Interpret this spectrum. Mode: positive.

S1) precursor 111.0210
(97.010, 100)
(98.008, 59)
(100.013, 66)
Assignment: Ion formula probably C2H8O3P+. This scan alone may not settle the call. Retention 8.6 min.

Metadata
Source: Homo sapiens
Instrument: maXis
Extract: ethanol-water 1:1
Material: facial skin swab
Clinical group: healthy
Method: C18 reverse phase, ESI positive, maXis
Study: Shiseido skin samples
Tags: skin, beauty products
